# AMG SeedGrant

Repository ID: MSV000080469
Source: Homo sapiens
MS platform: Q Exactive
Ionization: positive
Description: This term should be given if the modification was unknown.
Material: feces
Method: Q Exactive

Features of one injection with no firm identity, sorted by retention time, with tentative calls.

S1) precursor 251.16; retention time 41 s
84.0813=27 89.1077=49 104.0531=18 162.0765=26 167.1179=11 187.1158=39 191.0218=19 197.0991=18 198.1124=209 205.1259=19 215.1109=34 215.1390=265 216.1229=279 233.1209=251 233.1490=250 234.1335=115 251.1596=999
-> Small ions: 89.1077 C4H13N2+, 84.0813 C5H10N+.

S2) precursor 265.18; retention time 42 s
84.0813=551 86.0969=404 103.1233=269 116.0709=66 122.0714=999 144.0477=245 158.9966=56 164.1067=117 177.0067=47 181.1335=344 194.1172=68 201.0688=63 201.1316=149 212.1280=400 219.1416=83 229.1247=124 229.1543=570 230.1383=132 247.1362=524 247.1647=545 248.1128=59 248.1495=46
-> Small ions: 103.1233 C5H15N2+, 86.0969 C5H12N+, 84.0813 C5H10N+.

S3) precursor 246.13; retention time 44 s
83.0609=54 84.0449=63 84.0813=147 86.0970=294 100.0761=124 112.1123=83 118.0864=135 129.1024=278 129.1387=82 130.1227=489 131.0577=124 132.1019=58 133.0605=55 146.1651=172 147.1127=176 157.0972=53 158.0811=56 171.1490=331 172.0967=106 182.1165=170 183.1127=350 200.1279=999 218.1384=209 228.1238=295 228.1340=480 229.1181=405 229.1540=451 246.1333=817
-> Small ions: 118.0864 C5H12NO2+, 86.0970 C5H12N+, 84.0813 C5H10N+.

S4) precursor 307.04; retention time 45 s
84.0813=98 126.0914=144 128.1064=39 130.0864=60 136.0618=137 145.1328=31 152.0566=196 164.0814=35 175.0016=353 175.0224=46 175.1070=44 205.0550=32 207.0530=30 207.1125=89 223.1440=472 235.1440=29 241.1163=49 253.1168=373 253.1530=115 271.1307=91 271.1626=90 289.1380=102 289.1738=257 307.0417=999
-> Small ions: 84.0813 C5H10N+.

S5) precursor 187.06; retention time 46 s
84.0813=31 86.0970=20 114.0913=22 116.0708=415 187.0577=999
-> Unknown.

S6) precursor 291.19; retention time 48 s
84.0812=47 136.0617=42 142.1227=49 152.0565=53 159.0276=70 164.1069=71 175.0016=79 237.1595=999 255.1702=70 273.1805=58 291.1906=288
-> Unassigned.

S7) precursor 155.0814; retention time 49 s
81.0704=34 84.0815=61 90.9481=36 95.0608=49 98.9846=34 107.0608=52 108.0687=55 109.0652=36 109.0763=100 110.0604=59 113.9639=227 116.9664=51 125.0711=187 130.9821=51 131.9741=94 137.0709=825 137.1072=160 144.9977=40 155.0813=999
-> Small ions: 125.0711 C6H9N2O+, 110.0604 C6H8NO+, 109.0763 C6H9N2+, 107.0608 C6H7N2+, 95.0608 C5H7N2+, 84.0815 C5H10N+. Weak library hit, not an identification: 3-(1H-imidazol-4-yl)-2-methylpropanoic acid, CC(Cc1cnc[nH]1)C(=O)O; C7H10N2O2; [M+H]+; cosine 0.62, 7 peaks.

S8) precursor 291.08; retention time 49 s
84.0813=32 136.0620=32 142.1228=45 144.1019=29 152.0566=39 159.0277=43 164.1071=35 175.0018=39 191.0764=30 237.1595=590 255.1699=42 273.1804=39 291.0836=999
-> Small ions: 84.0813 C5H10N+.

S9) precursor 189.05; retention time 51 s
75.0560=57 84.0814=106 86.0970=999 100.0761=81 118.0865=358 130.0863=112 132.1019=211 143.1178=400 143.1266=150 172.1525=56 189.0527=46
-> Small ions: 75.0560 C2H7N2O+.

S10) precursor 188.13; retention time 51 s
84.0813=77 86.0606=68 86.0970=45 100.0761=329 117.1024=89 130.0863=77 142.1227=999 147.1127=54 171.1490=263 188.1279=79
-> Small ions: 100.0761 C5H10NO+, 86.0606 C4H8NO+, 84.0813 C5H10N+.

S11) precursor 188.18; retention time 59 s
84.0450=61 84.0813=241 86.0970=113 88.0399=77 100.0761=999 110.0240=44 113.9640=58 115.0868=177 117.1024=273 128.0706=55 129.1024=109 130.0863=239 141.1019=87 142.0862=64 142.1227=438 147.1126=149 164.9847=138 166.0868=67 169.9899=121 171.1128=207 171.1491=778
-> Unknown.

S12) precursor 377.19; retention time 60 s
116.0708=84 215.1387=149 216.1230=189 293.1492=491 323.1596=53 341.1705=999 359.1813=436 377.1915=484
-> Small ions: 116.0708 C5H10NO2+.

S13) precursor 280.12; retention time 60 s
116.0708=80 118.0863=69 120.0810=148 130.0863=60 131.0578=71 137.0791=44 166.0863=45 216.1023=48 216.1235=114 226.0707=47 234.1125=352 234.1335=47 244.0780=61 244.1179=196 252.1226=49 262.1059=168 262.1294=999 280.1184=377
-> Small ions: 120.0810 C8H10N+, 118.0863 C5H12NO2+, 116.0708 C5H10NO2+.

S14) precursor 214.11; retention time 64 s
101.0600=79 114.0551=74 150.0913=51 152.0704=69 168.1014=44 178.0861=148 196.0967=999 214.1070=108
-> No confident match or formula.

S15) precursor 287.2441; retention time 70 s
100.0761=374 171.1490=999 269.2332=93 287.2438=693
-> Small ions: 100.0761 C5H10NO+.
